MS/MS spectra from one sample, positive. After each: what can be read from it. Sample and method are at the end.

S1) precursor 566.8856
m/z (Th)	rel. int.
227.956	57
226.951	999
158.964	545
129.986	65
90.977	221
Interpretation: Reads as inorganic or metal-containing ion. (p = 0.80). It comes off at 702 s.

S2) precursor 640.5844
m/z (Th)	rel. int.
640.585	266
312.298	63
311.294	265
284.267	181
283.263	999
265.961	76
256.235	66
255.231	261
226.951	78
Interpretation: Tentative formulas, best first: C39H78NO5+ (score 0.16, explains 33%). It comes off at 698 s.

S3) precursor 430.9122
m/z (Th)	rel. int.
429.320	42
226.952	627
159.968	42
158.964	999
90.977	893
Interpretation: Reads as inorganic or metal-containing ion. (p = 0.80). It comes off at 704 s.

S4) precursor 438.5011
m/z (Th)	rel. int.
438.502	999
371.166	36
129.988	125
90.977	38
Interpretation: Reads as inorganic or metal-containing ion. (p = 0.80). It comes off at 691 s.

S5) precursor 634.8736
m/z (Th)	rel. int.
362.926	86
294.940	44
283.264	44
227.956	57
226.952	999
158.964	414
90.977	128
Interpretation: Reads as inorganic or metal-containing ion. (p = 0.80). It comes off at 706 s.

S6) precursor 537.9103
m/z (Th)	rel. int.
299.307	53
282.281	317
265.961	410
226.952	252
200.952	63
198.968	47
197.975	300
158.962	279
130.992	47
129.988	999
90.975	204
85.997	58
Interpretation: Reads as inorganic or metal-containing ion. (p = 0.80). It comes off at 693 s.

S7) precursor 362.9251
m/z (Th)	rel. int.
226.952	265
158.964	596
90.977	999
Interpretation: Reads as inorganic or metal-containing ion. (p = 0.80). It comes off at 700 s.

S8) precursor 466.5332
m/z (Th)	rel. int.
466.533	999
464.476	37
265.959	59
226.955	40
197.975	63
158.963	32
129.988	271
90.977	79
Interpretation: Reads as inorganic or metal-containing ion. (p = 0.80). It comes off at 697 s.

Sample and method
Organism: Mus musculus
Instrument: impact
Preparation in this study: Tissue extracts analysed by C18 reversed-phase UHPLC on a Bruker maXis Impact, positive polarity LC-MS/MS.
Method: C18 RP-UHPLC positive maXis Impact
Material: uterus
Treatment: Trichomonas colonization
